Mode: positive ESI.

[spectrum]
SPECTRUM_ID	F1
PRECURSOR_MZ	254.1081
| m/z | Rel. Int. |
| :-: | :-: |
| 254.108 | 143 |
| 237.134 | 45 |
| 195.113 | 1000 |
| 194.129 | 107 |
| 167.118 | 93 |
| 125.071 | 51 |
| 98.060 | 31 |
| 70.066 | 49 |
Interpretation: Not annotated. Elutes at 27 s.

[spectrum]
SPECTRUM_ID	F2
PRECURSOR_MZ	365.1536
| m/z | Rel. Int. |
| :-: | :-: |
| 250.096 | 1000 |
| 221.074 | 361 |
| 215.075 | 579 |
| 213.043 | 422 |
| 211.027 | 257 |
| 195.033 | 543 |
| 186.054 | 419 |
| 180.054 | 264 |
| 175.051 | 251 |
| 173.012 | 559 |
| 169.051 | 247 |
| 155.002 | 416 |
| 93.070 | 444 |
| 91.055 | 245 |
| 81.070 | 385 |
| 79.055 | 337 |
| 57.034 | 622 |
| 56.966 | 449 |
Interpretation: Likely metal adduct ion. Elutes at 30 s.

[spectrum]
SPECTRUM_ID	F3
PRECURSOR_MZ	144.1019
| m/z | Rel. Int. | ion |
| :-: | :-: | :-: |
| 144.102 | 400 | C7H14NO2+ (precursor) |
| 126.055 | 53 |  |
| 120.981 | 151 |  |
| 116.972 | 38 |  |
| 112.087 | 57 |  |
| 102.971 | 271 |  |
| 102.055 | 69 | C4H8NO2+ loss of C3H6 |
| 98.097 | 110 | C6H12N+ loss of CH2O2 |
| 98.060 | 1000 | C5H8NO+ loss of C2H6O |
| 88.040 | 101 | C3H6NO2+ loss of C4H8 |
| 85.065 | 46 | C5H9O+ loss of C2H5NO |
| 85.029 | 43 | C4H5O2+ loss of C3H9N |
| 84.960 | 986 |  |
| 84.081 | 33 |  |
| 84.045 | 36 |  |
| 70.066 | 332 | C4H8N+ loss of C3H6O2 |
| 56.966 | 70 |  |
| 56.050 | 59 | C3H6N+ loss of C4H8O2 |
Interpretation: Ion formula probably C7H14NO2+. Elutes at 26 s.

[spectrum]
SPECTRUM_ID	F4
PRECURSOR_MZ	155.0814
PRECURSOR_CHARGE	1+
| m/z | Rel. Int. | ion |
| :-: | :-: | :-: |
| 155.081 | 1000 | C7H11N2O2+ (precursor) |
| 137.107 | 42 |  |
| 137.071 | 36 | C7H9N2O+ loss of H2O |
| 131.974 | 22 |  |
| 127.087 | 150 | C6H11N2O+ loss of CO |
| 113.964 | 28 |  |
| 111.056 | 7 |  |
| 110.060 | 7 |  |
| 109.076 | 8 |  |
| 108.069 | 6 |  |
| 99.092 | 38 | C5H11N2+ loss of C2O2 |
| 98.060 | 21 | C5H8NO+ loss of C2H3NO |
| 91.963 | 7 |  |
| 90.948 | 6 |  |
| 85.040 | 6 |  |
| 82.066 | 57 | C5H8N+ loss of C2H3NO2 |
| 72.938 | 23 |  |
| 70.066 | 213 | C4H8N+ loss of C3H3NO2 |
Interpretation: Likely Cyclo-prolylglycine, O=C1NCC(=O)N2CCCC12 or a close isomer (C7H10N2O2, [M+H]+). Elutes at 24 s.
Structure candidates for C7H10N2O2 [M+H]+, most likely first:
Cyclo-prolylglycine, O=C1NCC(=O)N2CCCC12 0.89
not listed 0.11

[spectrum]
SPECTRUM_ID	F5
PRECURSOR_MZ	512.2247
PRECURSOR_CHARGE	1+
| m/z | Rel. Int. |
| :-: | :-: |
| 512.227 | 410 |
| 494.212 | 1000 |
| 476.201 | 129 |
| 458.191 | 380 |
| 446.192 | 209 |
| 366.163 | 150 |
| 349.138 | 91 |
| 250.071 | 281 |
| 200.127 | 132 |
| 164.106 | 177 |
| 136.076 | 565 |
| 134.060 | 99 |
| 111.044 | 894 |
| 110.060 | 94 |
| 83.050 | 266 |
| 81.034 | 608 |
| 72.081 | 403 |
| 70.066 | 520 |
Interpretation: By mass alone: 81.034 C5H5O+, 72.081 C4H10N+, 70.066 C4H8N+. Elutes at 33 s.

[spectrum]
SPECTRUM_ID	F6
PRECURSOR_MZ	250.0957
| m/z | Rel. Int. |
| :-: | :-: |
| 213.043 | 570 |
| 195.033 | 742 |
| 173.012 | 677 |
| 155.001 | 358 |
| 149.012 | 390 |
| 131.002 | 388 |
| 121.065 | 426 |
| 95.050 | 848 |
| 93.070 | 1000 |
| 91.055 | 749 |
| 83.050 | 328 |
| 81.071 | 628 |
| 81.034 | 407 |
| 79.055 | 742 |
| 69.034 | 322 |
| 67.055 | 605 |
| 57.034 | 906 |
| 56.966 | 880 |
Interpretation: By mass alone: 93.070 C7H9+, 91.055 C7H7+, 81.071 C6H9+, 81.034 C5H5O+, 79.055 C6H7+, 69.034 C4H5O+, 67.055 C5H7+, 57.034 C3H5O+. Elutes at 30 s.

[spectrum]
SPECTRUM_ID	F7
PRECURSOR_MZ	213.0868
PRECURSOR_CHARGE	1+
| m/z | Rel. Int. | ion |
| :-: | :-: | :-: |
| 213.087 | 96 | C9H13N2O4+ (precursor) |
| 195.076 | 1000 | C9H11N2O3+ loss of H2O |
| 185.128 | 23 |  |
| 153.066 | 210 | C7H9N2O2+ loss of C2H4O2 |
| 125.071 | 855 | C6H9N2O+ loss of C3H4O3 |
| 79.055 | 30 |  |
| 70.066 | 83 | C4H8N+ loss of C5H5NO4 |
Interpretation: Tentatively O=C(O)CC1NC(=O)C2CCCN2C1=O or a related isomer (C9H12N2O4, [M+H]+). Class: Carboxylic acids and derivatives. Elutes at 26 s.
Structure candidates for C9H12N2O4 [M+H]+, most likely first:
O=C(O)CC1NC(=O)C2CCCN2C1=O 0.57
not listed 0.43

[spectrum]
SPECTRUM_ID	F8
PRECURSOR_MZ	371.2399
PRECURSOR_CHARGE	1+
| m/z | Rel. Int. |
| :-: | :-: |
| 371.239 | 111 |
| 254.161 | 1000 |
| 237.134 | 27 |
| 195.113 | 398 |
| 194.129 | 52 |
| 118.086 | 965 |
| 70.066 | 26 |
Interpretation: By mass alone: 118.086 C5H12NO2+. Elutes at 24 s.

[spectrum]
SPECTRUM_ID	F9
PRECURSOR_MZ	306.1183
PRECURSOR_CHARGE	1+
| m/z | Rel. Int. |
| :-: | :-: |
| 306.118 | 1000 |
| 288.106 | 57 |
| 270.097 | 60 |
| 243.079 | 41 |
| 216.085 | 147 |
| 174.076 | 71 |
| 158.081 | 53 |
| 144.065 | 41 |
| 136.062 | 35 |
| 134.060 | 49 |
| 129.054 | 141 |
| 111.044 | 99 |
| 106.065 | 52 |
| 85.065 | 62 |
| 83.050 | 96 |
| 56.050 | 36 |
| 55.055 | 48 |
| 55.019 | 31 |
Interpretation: Neutral losses: 2 H2O to 270.097, C5H8O4 to 174.076, C6H10O5 to 144.065. By mass alone: 144.065 C6H10NO3+, 106.065 C7H8N+, 85.065 C5H9O+, 56.050 C3H6N+, 55.055 C4H7+, 55.019 C3H3O+. Elutes at 26 s.

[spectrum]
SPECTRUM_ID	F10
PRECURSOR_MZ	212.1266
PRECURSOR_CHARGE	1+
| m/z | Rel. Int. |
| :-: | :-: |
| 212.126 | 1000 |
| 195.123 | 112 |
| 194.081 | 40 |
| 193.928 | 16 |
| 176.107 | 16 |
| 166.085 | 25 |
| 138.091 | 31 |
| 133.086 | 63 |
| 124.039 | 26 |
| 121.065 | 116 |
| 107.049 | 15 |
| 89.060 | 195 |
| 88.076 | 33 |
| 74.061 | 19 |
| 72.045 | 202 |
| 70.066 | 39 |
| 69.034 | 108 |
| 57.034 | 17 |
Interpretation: Neutral losses: C2H6O to 166.085, C3H9NO2 to 121.065. By mass alone: 89.060 C4H9O2+, 88.076 C4H10NO+, 74.061 C3H8NO+, 72.045 C3H6NO+, 70.066 C4H8N+, 57.034 C3H5O+. Elutes at 34 s.

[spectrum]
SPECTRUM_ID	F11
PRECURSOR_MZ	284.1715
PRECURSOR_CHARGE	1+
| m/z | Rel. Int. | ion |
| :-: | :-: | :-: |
| 284.171 | 982 | C12H22N5O3+ (precursor) |
| 266.161 | 1000 | C12H20N5O2+ loss of H2O |
| 249.134 | 69 | C12H17N4O2+ loss of H2O + NH3 |
| 225.123 | 521 |  |
| 224.139 | 158 | C11H18N3O2+ loss of CH4N2O |
| 207.112 | 444 |  |
| 206.128 | 89 | C11H16N3O+ loss of CH6N2O2 |
| 197.129 | 76 | C10H17N2O2+ loss of C2H5N3O |
| 185.103 | 71 | C7H13N4O2+ loss of C5H9NO |
| 179.118 | 122 | C10H15N2O+ loss of C2H7N3O2 |
| 152.057 | 285 | C5H6N5O+ loss of C7H16O2 |
| 138.066 | 59 | C6H8N3O+ loss of C6H14N2O2 |
| 129.102 | 133 | C6H13N2O+ loss of C6H9N3O2 |
| 115.087 | 126 | C5H11N2O+ loss of C7H11N3O2 |
| 112.087 | 159 | C5H10N3+ loss of C7H12N2O3 |
| 98.060 | 190 | C5H8NO+ loss of C7H14N4O2 |
| 82.066 | 234 | C5H8N+ |
| 70.066 | 281 | C4H8N+ |
Interpretation: C12H22N5O3+; most likely C12H21N5O3 as [M+H]+. No structure assigned. Elutes at 25 s.

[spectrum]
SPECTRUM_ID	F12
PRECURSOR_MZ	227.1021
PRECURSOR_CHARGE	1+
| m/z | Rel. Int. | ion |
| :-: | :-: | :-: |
| 227.103 | 72 | C10H15N2O4+ (precursor) |
| 209.092 | 651 | C10H13N2O3+ loss of H2O |
| 181.097 | 553 | C9H13N2O2+ loss of CH2O2 |
| 116.071 | 53 | C5H10NO2+ loss of C5H5NO2 |
| 84.045 | 297 | C4H6NO+ loss of C6H9NO3 |
| 70.066 | 1000 | C4H8N+ loss of C6H7NO4 |
Interpretation: Tentatively Cyclo(Pro-Glu), O=C(O)CCC1NC(=O)C2CCCN2C1=O or a related isomer (C10H14N2O4, [M+H]+). Elutes at 32 s.
Structure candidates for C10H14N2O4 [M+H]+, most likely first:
Cyclo(Pro-Glu), O=C(O)CCC1NC(=O)C2CCCN2C1=O 0.59
PyroGlu-Pro, O=C1CCC(C(=O)N2CCCC2C(=O)O)N1 0.04
O=C(O)C1CCC(=O)N1C(=O)C1CCCN1 0.03
not listed 0.34

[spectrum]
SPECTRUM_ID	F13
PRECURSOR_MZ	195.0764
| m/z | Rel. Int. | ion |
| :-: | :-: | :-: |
| 195.076 | 477 | C9H11N2O3+ (precursor) |
| 153.066 | 196 | C7H9N2O2+ loss of C2H2O |
| 151.075 | 154 |  |
| 139.075 | 109 | C8H11O2+ loss of CN2O |
| 135.081 | 117 |  |
| 125.071 | 1000 | C6H9N2O+ loss of C3H2O2 |
| 109.065 | 213 | C7H9O+ loss of C2H2N2O2 |
| 107.049 | 120 | C7H7O+ loss of C2H4N2O2 |
| 97.065 | 351 | C6H9O+ loss of C3H2N2O2 |
| 95.050 | 245 | C6H7O+ loss of C3H4N2O2 |
| 93.070 | 186 | C7H9+ loss of C2H2N2O3 |
| 91.055 | 232 | C7H7+ loss of C2H4N2O3 |
| 81.070 | 555 | C6H9+ loss of C3H2N2O3 |
| 81.034 | 136 | C5H5O+ loss of C4H6N2O2 |
| 79.055 | 454 | C6H7+ loss of C3H4N2O3 |
| 69.034 | 105 | C4H5O+ loss of C5H6N2O2 |
| 67.055 | 388 | C5H7+ loss of C4H4N2O3 |
| 55.055 | 116 | C4H7+ loss of C5H4N2O3 |
Interpretation: C9H11N2O3+; most likely C9H10N2O3 as [M+H]+. No structure assigned. Elutes at 23 s.

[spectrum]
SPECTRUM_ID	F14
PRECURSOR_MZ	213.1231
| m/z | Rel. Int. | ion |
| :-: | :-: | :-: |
| 213.123 | 153 | C10H17N2O3+ (precursor) |
| 195.076 | 858 |  |
| 185.128 | 1000 | C9H17N2O2+ loss of CO |
| 153.066 | 159 | C7H9N2O2+ loss of C3H8O |
| 139.123 | 94 | C8H15N2+ loss of C2H2O3 |
| 125.071 | 601 | C6H9N2O+ loss of C4H8O2 |
| 110.097 | 255 | C7H12N+ loss of C3H5NO3 |
| 107.049 | 130 | C7H7O+ loss of C3H10N2O2 |
| 100.040 | 76 | C4H6NO2+ loss of C6H11NO |
| 95.050 | 235 | C6H7O+ loss of C4H10N2O2 |
| 93.070 | 226 | C7H9+ loss of C3H8N2O3 |
| 91.055 | 157 | C7H7+ loss of C3H10N2O3 |
| 86.097 | 259 | C5H12N+ loss of C5H5NO3 |
| 81.070 | 242 | C6H9+ loss of C4H8N2O3 |
| 79.055 | 427 | C6H7+ loss of C4H10N2O3 |
| 70.066 | 126 | C4H8N+ loss of C6H9NO3 |
| 67.055 | 175 | C5H7+ loss of C5H10N2O3 |
| 55.019 | 98 | C3H3O+ loss of C7H14N2O2 |
Interpretation: C10H17N2O3+; most likely C10H16N2O3 as [M+H]+. No structure assigned. Elutes at 27 s.

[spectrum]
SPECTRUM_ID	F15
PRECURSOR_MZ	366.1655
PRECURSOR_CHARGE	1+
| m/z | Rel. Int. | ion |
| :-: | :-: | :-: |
| 366.165 | 831 | C17H24N3O6+ (precursor) |
| 349.139 | 124 | C17H21N2O6+ loss of NH3 |
| 348.153 | 22 |  |
| 282.152 | 31 |  |
| 250.070 | 279 | C12H12NO5+ loss of C5H12N2O |
| 233.092 | 23 |  |
| 206.082 | 34 |  |
| 176.071 | 46 | C10H10NO2+ loss of C7H14N2O4 |
| 136.076 | 536 | C8H10NO+ |
| 135.044 | 74 | C8H7O2+ |
| 134.060 | 26 |  |
| 127.086 | 24 |  |
| 119.049 | 27 |  |
| 107.049 | 68 | C7H7O+ |
| 89.108 | 92 | C4H13N2+ |
| 86.097 | 24 |  |
| 72.081 | 1000 | C4H10N+ |
| 71.013 | 41 | C3H3O2+ |
Interpretation: Tentatively Cathestatin B, NCCCCNC(=O)C(Cc1ccc(O)cc1)NC(=O)C1OC1C(=O)O (C17H23N3O6, [M+H]+). Class: Carboxylic acids and derivatives. Elutes at 26 s.
Structure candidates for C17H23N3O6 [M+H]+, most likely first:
Cathestatin B, NCCCCNC(=O)C(Cc1ccc(O)cc1)NC(=O)C1OC1C(=O)O 0.54
not listed 0.46

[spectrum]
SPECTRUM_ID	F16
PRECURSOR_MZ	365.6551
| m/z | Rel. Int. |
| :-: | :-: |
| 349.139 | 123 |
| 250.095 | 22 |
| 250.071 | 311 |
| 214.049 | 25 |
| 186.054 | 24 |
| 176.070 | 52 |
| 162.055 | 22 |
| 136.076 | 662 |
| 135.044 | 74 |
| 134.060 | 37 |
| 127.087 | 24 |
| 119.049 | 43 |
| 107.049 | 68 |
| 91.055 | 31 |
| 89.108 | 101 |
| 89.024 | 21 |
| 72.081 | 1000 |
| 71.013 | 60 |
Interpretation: By mass alone: 89.108 C4H13N2+, 72.081 C4H10N+, 71.013 C3H3O2+. Elutes at 31 s.

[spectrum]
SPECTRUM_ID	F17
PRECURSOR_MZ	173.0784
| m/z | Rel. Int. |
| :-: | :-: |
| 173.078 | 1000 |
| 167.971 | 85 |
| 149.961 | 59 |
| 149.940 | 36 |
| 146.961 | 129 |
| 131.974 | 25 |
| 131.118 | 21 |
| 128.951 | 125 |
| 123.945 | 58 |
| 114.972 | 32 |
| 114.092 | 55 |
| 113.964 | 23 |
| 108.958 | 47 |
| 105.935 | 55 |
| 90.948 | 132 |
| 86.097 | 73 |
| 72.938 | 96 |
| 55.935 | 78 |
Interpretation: Likely inorganic or metal-containing ion. Elutes at 24 s.

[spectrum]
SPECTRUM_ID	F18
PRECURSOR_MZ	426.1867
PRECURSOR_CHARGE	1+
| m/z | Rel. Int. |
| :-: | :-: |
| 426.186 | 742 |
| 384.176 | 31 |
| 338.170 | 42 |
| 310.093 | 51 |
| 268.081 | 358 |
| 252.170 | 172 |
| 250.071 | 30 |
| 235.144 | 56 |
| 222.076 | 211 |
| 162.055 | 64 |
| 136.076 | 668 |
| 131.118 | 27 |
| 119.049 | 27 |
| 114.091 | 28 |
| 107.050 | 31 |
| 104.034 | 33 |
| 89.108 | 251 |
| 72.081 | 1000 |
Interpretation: Tentative formulas, best first: C19H28N3O8+ (score 0.84, explains 98%); C20H32N3O3S2+ (score 0.12, explains 98%). Top candidate: [M+H]+ of C19H27N3O8. Under C19H28N3O8+: main product ions: 338.170 C16H24N3O5+, 310.093 C14H16NO7+, 268.081 C12H14NO6+, 252.170 C13H22N3O2+, 235.144 C13H19N2O2+, 222.076 C11H12NO4+, 162.055 C9H8NO2+, 136.076 C8H10NO+, 89.108 C4H13N2+, 72.081 C4H10N+. Elutes at 36 s.

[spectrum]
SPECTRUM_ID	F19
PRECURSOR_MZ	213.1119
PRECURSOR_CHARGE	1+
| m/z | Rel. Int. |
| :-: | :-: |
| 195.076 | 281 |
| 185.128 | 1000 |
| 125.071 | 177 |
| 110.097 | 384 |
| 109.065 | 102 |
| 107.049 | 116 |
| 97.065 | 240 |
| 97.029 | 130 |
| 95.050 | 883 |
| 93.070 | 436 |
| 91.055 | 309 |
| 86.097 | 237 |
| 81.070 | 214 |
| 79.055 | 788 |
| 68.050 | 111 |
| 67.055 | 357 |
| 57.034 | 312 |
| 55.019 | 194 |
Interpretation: Neutral losses: C5H8O4 to 81.070, C6H10O4 to 67.055. By mass alone: 110.097 C7H12N+, 93.070 C7H9+, 91.055 C7H7+, 81.070 C6H9+, 79.055 C6H7+, 68.050 C4H6N+, 67.055 C5H7+, 57.034 C3H5O+, 55.019 C3H3O+. Elutes at 29 s.

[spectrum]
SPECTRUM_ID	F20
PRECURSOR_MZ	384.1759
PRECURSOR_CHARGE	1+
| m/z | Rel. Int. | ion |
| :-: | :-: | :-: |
| 384.177 | 696 | C17H26N3O7+ (precursor) |
| 367.151 | 34 |  |
| 366.168 | 21 |  |
| 268.081 | 310 | C12H14NO6+ loss of C5H12N2O |
| 252.170 | 169 | C13H22N3O2+ loss of C4H4O5 |
| 252.072 | 28 |  |
| 235.143 | 27 |  |
| 222.076 | 82 | C11H12NO4+ loss of C6H14N2O3 |
| 162.055 | 59 | C9H8NO2+ |
| 136.076 | 627 | C8H10NO+ |
| 134.061 | 32 |  |
| 104.035 | 46 | C3H6NO3+ |
| 89.108 | 285 | C4H13N2+ |
| 72.081 | 1000 | C4H10N+ |
Interpretation: Ion formula probably C17H26N3O7+. Another ion of the same compound would help confirm this. Elutes at 23 s.

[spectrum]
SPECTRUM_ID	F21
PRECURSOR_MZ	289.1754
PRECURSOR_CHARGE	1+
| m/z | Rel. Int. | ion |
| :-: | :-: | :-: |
| 289.175 | 369 | C13H25N2O5+ (precursor) |
| 177.123 | 139 | C7H17N2O3+ loss of C6H8O2 |
| 159.112 | 150 | C7H15N2O2+ loss of C6H10O3 |
| 146.081 | 49 | C6H12NO3+ loss of C7H13NO2 |
| 144.102 | 251 | C7H14NO2+ loss of C6H11NO3 |
| 142.086 | 86 | C7H12NO2+ loss of C6H13NO3 |
| 114.063 | 50 |  |
| 113.060 | 1000 | C6H9O2+ loss of C7H16N2O3 |
| 99.092 | 242 | C5H11N2+ loss of C8H14O5 |
| 95.050 | 158 | C6H7O+ loss of C7H18N2O4 |
| 86.061 | 94 | C4H8NO+ |
| 85.065 | 282 | C5H9O+ |
| 84.081 | 177 | C5H10N+ |
| 82.066 | 61 | C5H8N+ |
| 71.050 | 79 | C4H7O+ |
| 70.066 | 119 | C4H8N+ |
| 67.055 | 356 | C5H7+ |
| 57.071 | 66 | C4H9+ |
Interpretation: C13H25N2O5+; most likely C13H24N2O5 as [M+H]+. No structure assigned. Elutes at 37 s.
Structure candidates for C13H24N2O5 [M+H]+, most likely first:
CNC(CCCN(O)C(=O)C=C(C)CCO)C(=O)OC (in silico) 0.22
not listed 0.78

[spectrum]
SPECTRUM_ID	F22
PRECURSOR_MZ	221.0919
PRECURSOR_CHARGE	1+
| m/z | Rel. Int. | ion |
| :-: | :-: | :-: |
| 221.092 | 179 | C11H13N2O3+ (precursor) |
| 204.064 | 41 |  |
| 203.081 | 382 | C11H11N2O2+ loss of H2O |
| 186.055 | 28 |  |
| 185.071 | 28 |  |
| 176.070 | 23 |  |
| 175.086 | 1000 | C10H11N2O+ loss of CH2O2 |
| 158.060 | 730 | C10H8NO+ loss of CH5NO2 |
| 157.076 | 552 | C10H9N2+ loss of CH2O2 + H2O |
| 148.075 | 27 |  |
| 132.044 | 249 | C8H6NO+ loss of C3H7NO2 |
| 130.065 | 442 | C9H8N+ loss of C2H5NO3 |
| 94.065 | 28 |  |
Interpretation: Tentatively Oxindolylalanine, NC(CC1C(=O)Nc2ccccc21)C(=O)O (C11H12N2O3, [M+H]+). Elutes at 25 s.
Structure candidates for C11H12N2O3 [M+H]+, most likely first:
Oxindolylalanine, NC(CC1C(=O)Nc2ccccc21)C(=O)O 0.64
O=C(O)C1CC2c3ccccc3NOC2N1 0.04
2-(3-amino-2-oxo-3,4-dihydro-1H-quinolin-4-yl)acetic acid, NC1C(=O)Nc2ccccc2C1CC(=O)O 0.04
O=C(O)C1CC2(O)c3ccccc3NC2N1 0.03
not listed 0.25

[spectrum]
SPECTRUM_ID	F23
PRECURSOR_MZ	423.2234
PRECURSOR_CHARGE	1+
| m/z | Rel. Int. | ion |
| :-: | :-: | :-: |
| 423.225 | 1000 | C20H31N4O6+ (precursor) |
| 406.197 | 292 | C20H28N3O6+ loss of NH3 |
| 405.186 | 101 |  |
| 387.175 | 233 |  |
| 369.164 | 76 |  |
| 339.155 | 284 | C16H23N2O6+ loss of C4H8N2 |
| 261.145 | 45 | C11H21N2O5+ loss of C9H10N2O |
| 250.070 | 111 |  |
| 230.138 | 145 |  |
| 212.127 | 62 |  |
| 164.107 | 172 | C10H14NO+ |
| 136.076 | 255 | C8H10NO+ |
| 112.112 | 239 | C7H14N+ |
| 96.045 | 76 | C5H6NO+ |
| 86.097 | 188 | C5H12N+ |
| 84.081 | 202 | C5H10N+ |
| 72.081 | 221 | C4H10N+ |
| 58.066 | 145 | C3H8N+ |
Interpretation: Ion formula probably C20H31N4O6+. Elutes at 24 s.
Structure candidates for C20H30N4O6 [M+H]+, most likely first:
TMC-52B, NCCCNCCCCNC(=O)C(Cc1ccc(O)cc1)NC(=O)C1OC1C(=O)O 0.07
NCCCCN(CCCN)C(=O)C(Cc1ccc(O)cc1)NC(=O)C1OC1C(=O)O 0.06
TMC-52A, NCCCCNCCCNC(=O)C(Cc1ccc(O)cc1)NC(=O)C1OC1C(=O)O 0.04
not listed 0.83

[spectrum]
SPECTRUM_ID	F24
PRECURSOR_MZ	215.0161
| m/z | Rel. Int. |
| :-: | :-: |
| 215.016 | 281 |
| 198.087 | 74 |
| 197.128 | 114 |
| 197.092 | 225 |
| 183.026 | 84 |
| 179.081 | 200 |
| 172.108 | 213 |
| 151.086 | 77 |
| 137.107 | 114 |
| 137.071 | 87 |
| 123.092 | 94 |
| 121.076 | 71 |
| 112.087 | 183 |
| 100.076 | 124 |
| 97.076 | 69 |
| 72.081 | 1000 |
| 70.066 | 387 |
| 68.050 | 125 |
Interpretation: Likely inorganic or metal-containing ion. This scan alone may not settle the call. Elutes at 19 s.

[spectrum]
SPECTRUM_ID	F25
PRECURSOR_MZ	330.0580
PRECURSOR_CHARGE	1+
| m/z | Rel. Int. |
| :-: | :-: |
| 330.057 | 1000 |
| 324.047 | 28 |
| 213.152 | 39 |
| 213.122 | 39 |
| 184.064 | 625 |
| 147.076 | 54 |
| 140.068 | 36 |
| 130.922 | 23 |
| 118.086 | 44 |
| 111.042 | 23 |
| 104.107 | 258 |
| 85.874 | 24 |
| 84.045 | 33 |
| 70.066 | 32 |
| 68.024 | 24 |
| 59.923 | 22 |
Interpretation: By mass alone: 147.076 C5H11N2O3+, 118.086 C5H12NO2+, 104.107 C5H14NO+, 84.045 C4H6NO+, 70.066 C4H8N+. Elutes at 17 s.

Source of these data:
Species: Solanum tuberosum
MS platform: Orbitrap
Study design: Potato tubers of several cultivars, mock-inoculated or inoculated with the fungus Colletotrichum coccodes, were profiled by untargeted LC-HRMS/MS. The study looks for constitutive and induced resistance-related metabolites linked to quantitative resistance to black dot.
Material: tuber skin (periderm)
Extract: methanol with 1% acetic acid
